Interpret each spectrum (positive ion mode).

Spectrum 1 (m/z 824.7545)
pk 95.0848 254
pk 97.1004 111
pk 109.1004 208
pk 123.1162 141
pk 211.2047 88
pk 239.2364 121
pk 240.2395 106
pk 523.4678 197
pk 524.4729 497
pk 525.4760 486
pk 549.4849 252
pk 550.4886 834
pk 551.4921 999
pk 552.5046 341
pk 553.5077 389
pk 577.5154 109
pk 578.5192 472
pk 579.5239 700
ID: Best ion formula, uncertain: C51H100NO6+. The selected precursor is its M+2 isotope peak. RT 4286 s.

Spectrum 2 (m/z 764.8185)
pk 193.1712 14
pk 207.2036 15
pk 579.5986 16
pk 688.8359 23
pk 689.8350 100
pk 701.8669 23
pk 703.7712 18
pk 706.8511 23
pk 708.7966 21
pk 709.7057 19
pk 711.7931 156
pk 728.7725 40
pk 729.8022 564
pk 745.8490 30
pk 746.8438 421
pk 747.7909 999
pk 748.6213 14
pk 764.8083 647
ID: Best ion formula, uncertain: C51H106NO2+. This scan alone may not settle the call. RT 4296 s.
Peak assignments: 747.7909 C51H103O2+ loss of NH3

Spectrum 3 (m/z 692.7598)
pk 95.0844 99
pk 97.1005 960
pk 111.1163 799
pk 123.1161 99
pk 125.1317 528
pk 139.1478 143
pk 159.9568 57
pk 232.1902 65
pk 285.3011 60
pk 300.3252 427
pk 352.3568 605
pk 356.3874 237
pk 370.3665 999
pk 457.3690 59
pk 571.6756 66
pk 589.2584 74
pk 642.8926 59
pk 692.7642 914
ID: Reads as inorganic or metal-containing ion. This scan alone may not settle the call. RT 4324 s.

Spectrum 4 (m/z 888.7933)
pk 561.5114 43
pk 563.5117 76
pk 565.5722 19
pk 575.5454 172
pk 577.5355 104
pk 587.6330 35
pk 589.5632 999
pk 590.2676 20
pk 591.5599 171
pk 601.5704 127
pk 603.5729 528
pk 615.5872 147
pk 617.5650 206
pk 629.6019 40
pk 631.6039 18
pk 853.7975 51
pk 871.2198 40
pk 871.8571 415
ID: Best ion formula, uncertain: C56H106NO6+. This scan alone may not settle the call. RT 4312 s.

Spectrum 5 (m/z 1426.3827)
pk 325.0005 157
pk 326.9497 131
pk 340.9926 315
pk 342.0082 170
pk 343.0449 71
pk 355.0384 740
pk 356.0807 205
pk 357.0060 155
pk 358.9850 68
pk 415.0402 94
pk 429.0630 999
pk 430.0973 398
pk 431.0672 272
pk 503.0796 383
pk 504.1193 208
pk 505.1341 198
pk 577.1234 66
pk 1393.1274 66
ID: Reads as siloxane background ion. This scan alone may not settle the call. RT 4298 s.

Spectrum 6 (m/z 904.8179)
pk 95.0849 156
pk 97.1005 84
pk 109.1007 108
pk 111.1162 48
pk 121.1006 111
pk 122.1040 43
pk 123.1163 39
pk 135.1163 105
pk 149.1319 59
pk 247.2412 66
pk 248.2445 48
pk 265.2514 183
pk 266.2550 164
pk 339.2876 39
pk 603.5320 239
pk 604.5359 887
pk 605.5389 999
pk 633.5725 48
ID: Small ions: 149.1319 C11H17+, 135.1163 C10H15+, 121.1006 C9H13+, 109.1007 C8H13+, 97.1005 C7H13+, 95.0849 C7H11+. RT 4327 s.

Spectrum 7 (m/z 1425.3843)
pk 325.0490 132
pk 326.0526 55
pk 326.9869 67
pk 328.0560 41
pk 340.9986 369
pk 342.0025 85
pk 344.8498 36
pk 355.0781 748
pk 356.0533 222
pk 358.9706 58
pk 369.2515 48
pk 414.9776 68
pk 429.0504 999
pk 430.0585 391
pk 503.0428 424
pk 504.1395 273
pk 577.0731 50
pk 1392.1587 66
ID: Reads as siloxane background ion. This scan alone may not settle the call. RT 4298 s.

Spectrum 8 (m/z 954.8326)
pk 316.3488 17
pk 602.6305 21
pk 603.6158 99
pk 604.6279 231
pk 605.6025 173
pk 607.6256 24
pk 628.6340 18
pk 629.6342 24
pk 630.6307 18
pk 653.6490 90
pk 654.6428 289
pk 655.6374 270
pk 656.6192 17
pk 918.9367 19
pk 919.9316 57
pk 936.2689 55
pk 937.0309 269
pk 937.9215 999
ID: Best ion formula, uncertain: C61H110NO6+. The selected precursor is its M+2 isotope peak. RT 4314 s.

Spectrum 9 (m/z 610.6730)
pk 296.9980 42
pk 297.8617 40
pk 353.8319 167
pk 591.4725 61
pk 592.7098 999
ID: Reads as inorganic or metal-containing ion. RT 4303 s.

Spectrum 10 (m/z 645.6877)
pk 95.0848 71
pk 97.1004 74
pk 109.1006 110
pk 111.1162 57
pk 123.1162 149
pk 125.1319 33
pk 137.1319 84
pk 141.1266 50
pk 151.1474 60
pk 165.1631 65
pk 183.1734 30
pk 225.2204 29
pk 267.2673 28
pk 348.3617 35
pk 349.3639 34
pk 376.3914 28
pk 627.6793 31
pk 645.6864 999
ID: Best ion formula, uncertain: C45H89O+. RT 4318 s.
Peak assignments: 95.0848 C7H11+ | 97.1004 C7H13+ | 109.1006 C8H13+ | 111.1162 C8H15+ | 123.1162 C9H15+ | 125.1319 C9H17+ | 137.1319 C10H17+ | 141.1266 C9H17O+ | 151.1474 C11H19+ | 165.1631 C12H21+ | 183.1734 C12H23O+ | 225.2204 C15H29O+ | 267.2673 C18H35O+ | 627.6793 C45H87+ loss of H2O | 645.6864 C45H89O+ precursor

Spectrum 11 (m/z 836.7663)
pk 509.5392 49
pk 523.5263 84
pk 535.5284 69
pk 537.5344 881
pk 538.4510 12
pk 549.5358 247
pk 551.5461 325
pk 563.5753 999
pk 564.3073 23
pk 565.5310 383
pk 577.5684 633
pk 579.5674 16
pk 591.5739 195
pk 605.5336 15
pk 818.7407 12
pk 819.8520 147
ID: The ion is C52H102NO6+. This scan alone may not settle the call. RT 4304 s.

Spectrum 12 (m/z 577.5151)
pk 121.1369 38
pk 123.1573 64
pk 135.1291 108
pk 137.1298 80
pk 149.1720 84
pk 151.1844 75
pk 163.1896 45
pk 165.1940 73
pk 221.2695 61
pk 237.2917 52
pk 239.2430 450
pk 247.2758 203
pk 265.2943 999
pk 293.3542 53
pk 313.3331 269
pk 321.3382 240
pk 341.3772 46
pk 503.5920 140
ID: The ion is C37H69O4+. This scan alone may not settle the call. RT 4329 s.

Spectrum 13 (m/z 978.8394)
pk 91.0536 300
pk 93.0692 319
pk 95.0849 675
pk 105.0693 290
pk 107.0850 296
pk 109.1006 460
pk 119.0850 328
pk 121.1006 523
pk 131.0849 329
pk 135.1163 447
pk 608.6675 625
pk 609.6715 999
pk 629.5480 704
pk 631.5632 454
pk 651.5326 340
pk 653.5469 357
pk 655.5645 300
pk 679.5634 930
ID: Best ion formula, uncertain: C63H112NO6+. Class: Glycerolipids. RT 4324 s.
Peak assignments: 91.0536 C7H7+ | 93.0692 C7H9+ | 95.0849 C7H11+ | 105.0693 C8H9+ | 107.0850 C8H11+ | 109.1006 C8H13+ | 119.0850 C9H11+ | 121.1006 C9H13+ | 131.0849 C10H11+ | 135.1163 C10H15+ | 608.6675 C41H86NO+ | 629.5480 C41H73O4+ | 631.5632 C41H75O4+ | 651.5326 C43H71O4+ | 653.5469 C43H73O4+ | 655.5645 C43H75O4+ | 679.5634 C45H75O4+

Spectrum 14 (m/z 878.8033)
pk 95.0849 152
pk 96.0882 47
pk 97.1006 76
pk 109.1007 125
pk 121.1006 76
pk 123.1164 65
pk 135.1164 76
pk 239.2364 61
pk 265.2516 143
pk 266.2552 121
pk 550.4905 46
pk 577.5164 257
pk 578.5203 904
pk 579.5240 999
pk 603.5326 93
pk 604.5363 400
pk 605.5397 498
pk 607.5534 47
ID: Small ions: 135.1164 C10H15+, 123.1164 C9H15+, 121.1006 C9H13+, 109.1007 C8H13+, 97.1006 C7H13+, 95.0849 C7H11+. RT 4323 s.

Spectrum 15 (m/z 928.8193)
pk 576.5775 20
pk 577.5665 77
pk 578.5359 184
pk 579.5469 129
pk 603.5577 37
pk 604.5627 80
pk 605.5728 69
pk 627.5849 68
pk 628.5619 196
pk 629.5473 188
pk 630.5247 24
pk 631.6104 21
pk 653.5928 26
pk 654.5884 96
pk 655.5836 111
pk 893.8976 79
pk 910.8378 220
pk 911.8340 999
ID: Best ion formula, uncertain: C59H108NO6+. The selected precursor is its M+2 isotope peak. RT 4310 s.

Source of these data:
Source: Homo sapiens
Acquired on: LTQ Orbitrap Velos
Time: 48 h
Extract: MPLEx chloroform phase (lipids)
Method: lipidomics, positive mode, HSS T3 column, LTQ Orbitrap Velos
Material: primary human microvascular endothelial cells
Treatment: icMERS-CoV infection
Study: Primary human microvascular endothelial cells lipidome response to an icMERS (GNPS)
